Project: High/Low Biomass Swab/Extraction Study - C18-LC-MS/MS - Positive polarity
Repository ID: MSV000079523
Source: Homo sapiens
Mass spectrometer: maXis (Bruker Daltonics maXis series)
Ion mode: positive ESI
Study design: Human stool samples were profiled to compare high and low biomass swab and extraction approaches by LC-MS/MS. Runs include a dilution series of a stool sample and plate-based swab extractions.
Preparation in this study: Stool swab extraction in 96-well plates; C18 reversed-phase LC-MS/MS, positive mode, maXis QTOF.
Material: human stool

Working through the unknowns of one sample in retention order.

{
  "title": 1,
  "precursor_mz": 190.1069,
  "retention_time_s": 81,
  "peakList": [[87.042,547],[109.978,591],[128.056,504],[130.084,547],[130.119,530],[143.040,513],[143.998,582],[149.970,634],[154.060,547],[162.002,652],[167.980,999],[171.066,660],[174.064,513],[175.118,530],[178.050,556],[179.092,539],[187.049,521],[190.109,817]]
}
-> Ion formula probably C8H16NO4+. A better scan would help confirm this. Much of the strong signal is not assigned to this ion.

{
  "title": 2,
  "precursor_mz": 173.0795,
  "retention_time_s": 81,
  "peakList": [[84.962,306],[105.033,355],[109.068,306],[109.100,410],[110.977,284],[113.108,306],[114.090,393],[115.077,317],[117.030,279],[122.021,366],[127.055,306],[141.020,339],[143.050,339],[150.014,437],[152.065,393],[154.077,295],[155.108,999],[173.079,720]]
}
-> Ion formula probably C8H13O4+. This spectrum alone may not be enough to confirm it. Much of the strong signal is not assigned to this ion.

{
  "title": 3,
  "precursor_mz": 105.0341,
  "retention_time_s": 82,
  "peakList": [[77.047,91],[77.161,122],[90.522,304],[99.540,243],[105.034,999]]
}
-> Ion formula probably C7H5O+. A better scan would help confirm this.

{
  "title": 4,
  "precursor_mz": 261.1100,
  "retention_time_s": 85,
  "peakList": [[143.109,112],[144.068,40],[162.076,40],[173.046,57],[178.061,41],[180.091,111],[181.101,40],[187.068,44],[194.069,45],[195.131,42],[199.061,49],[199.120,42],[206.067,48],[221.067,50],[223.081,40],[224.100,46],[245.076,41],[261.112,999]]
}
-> Ion formula probably C13H18NaO4+. This ion alone may not settle the call.

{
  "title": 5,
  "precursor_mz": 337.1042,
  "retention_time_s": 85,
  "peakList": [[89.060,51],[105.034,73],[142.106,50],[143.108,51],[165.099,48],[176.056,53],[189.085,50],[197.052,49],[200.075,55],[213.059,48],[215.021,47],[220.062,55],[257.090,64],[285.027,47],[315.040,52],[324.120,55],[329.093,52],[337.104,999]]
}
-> Ion formula probably C18H18NaO5+. This ion alone may not settle the call.

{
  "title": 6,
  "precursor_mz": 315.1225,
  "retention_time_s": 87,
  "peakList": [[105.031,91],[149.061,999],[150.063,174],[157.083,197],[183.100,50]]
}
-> Likely Diethylene glycol dibenzoate, O=C(OCCOCCOC(=O)c1ccccc1)c1ccccc1 or a close isomer (C18H18O5, [M+H]+). Confidence 0.82.
Candidates for C18H18O5 [M+H]+, with the chance of each: Diethylene glycol dibenzoate, O=C(OCCOCCOC(=O)c1ccccc1)c1ccccc1, p=0.40; none of these, p=0.60
Annotated peaks: 149.061: C9H9O2+ loss of C9H10O3; 183.100: C10H15O3+ loss of C8H4O2

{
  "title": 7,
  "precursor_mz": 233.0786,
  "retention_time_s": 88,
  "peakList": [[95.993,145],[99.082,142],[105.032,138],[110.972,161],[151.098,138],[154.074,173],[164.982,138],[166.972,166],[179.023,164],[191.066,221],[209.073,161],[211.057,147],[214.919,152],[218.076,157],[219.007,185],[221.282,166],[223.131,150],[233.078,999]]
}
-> Ion formula probably C11H14NaO4+. This ion alone may not settle the call. Much of the strong signal is not assigned to this ion.

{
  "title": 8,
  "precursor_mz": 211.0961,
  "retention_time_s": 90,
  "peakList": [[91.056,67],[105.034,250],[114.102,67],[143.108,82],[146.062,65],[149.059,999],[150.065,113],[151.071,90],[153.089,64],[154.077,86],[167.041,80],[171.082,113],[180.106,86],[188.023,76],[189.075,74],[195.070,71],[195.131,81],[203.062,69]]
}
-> Ion C11H15O4+, likely [M+H]+ of C11H14O4; structure open. A better scan would help confirm this. Confidence 0.74.
Candidates for C11H14O4 [M+H]+, with the chance of each: 2-(2-Hydroxyethoxy)ethyl benzoate, O=C(OCCOCCO)c1ccccc1, p=0.28; none of these, p=0.72
Annotated peaks: 105.034: C7H5O+ loss of C4H10O3; 149.059: C9H9O2+ loss of C2H6O2

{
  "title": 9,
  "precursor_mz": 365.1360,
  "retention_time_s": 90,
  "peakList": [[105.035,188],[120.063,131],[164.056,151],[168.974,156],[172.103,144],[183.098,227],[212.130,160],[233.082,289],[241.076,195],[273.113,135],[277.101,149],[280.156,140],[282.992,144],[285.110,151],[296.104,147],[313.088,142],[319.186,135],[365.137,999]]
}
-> The ion is C20H22NaO5+. This ion alone may not settle the call.

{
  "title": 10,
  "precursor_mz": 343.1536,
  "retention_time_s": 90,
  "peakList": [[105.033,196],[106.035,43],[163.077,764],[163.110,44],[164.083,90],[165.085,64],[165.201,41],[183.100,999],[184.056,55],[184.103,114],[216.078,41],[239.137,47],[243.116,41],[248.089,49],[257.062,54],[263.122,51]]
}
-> Ion formula probably C20H23O5+.

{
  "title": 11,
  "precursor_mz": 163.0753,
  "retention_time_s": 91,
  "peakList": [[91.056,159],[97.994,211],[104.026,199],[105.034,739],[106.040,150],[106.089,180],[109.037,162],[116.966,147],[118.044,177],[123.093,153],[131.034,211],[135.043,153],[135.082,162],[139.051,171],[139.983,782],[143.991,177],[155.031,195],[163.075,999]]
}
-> Ion formula probably C10H11O2+. Possibly formed in the source. Much of the strong signal is not assigned to this ion.

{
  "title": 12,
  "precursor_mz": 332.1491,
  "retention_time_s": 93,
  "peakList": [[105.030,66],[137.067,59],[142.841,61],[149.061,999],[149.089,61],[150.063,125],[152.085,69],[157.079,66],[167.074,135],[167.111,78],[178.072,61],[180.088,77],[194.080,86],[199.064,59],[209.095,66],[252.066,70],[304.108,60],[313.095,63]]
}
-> Ion formula probably C18H22NO5+. Confidence 0.57.
Annotated peaks: 149.061: C9H9O2+ loss of C9H13NO3; 178.072: C6H12NO5+ loss of C12H10; 180.088: C6H14NO5+ loss of C12H8; 194.080: C10H12NO3+ loss of C8H10O2; 209.095: C15H13O+ loss of C3H9NO4; 252.066: C15H10NO3+ loss of C3H12O2

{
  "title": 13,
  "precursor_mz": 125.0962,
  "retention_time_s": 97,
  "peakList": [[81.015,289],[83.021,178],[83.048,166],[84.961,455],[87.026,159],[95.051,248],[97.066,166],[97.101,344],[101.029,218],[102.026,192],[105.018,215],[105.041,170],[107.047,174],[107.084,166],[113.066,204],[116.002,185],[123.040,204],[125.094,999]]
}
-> Precursor loses CO to 97.101, C2H4 to 97.066, C3H6 to 83.048. Small ions: 97.101 C7H13+. Formula: undetermined. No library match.

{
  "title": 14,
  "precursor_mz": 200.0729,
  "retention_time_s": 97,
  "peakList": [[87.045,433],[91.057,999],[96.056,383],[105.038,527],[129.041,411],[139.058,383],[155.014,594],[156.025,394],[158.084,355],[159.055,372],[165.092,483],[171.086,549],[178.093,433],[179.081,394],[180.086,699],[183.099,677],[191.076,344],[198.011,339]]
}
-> Ion formula probably C9H14NO2S+. A better scan would help confirm this. Much of the strong signal is not assigned to this ion.

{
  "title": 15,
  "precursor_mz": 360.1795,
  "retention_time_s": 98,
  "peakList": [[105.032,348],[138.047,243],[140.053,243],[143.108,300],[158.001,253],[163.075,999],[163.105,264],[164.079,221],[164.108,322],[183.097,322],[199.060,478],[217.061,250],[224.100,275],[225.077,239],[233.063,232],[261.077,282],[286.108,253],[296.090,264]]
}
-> Ion formula probably C20H26NO5+. A better scan would help confirm this. Much of the strong signal is not assigned to this ion.

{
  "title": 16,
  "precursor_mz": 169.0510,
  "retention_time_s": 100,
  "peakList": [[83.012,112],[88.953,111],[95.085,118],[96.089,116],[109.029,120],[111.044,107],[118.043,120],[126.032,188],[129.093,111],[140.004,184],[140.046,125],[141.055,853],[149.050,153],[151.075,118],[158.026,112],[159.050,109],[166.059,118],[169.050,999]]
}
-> Ion formula probably C8H9O4+. A better scan would help confirm this.

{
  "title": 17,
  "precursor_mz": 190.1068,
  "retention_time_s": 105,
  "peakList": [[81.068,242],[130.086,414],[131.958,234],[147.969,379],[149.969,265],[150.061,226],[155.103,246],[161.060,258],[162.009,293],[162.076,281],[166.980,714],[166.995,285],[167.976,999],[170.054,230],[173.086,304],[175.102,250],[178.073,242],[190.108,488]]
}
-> The ion is C8H16NO4+. A better scan would help confirm this. Much of the strong signal is not assigned to this ion.

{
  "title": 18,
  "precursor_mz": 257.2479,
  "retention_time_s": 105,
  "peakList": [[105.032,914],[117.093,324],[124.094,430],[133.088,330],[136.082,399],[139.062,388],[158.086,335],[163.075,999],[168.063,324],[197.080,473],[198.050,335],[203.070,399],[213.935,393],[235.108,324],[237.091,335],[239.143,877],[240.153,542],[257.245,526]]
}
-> Ion formula probably C16H33O2+. A better scan would help confirm this. Much of the strong signal is not assigned to this ion.

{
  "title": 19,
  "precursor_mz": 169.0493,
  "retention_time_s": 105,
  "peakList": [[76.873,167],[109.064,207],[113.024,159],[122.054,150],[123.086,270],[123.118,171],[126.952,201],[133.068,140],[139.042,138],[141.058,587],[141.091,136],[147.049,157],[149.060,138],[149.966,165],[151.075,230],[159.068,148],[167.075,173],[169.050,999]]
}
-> Ion formula probably C8H9O4+. A better scan would help confirm this.

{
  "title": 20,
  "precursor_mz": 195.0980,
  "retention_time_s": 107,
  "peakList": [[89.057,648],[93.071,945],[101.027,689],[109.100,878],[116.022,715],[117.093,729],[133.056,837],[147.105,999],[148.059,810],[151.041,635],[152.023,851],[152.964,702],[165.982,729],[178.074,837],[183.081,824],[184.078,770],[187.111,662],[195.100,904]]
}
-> Ion formula probably C9H16NaO3+. This ion alone may not settle the call.

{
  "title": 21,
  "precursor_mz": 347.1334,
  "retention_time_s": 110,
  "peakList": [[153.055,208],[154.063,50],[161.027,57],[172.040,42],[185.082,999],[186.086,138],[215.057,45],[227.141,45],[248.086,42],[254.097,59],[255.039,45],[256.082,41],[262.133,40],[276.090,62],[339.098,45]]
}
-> Ion C15H23O9+, likely [M+H]+ of C15H22O9; structure open. Confidence 0.79.
Annotated peaks: 153.055: C8H9O3+ loss of C7H14O6; 185.082: C9H13O4+ loss of C6H10O5; 215.057: C9H11O6+ loss of C6H12O3

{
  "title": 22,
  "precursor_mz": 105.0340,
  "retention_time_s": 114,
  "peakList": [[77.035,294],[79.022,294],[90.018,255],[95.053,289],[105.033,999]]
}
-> Ion formula probably C7H5O+. A better scan would help confirm this.

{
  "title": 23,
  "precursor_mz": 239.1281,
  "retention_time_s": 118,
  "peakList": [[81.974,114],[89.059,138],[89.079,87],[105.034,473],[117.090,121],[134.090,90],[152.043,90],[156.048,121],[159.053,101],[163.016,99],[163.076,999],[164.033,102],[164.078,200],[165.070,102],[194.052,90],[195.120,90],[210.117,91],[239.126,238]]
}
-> Ion C13H19O4+, likely [M+H]+ of C13H18O4; structure open. Confidence 0.81.
Candidates for C13H18O4 [M+H]+, with the chance of each: 1-(2-hydroxypropoxy)propan-2-yl benzoate, CC(O)COCC(C)OC(=O)c1ccccc1, p=0.35; 1-(1-hydroxypropan-2-yloxy)propan-2-yl benzoate, CC(CO)OCC(C)OC(=O)c1ccccc1, p=0.07; none of these, p=0.58
Annotated peaks: 89.059: C4H9O2+ loss of C9H10O2; 105.034: C7H5O+ loss of C6H14O3; 117.090: C6H13O2+ loss of C7H6O2; 163.076: C10H11O2+ loss of C3H8O2; 239.126: C13H19O4+ (precursor)

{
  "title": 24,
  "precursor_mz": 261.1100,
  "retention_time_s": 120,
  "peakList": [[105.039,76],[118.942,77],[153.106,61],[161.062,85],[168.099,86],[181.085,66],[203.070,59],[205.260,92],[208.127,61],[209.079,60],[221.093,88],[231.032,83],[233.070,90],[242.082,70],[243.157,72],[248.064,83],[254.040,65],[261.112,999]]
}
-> Ion formula probably C13H18NaO4+. This ion alone may not settle the call.

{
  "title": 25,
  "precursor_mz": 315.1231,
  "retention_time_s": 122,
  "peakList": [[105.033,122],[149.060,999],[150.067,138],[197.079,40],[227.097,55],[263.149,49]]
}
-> Ion C18H19O5+, likely [M+H]+ of C18H18O5; structure open. Confidence 0.80.
Candidates for C18H18O5 [M+H]+, with the chance of each: Diethylene glycol dibenzoate, O=C(OCCOCCOC(=O)c1ccccc1)c1ccccc1, p=0.31; none of these, p=0.69
Annotated peaks: 105.033: C7H5O+; 149.060: C9H9O2+ loss of C9H10O3
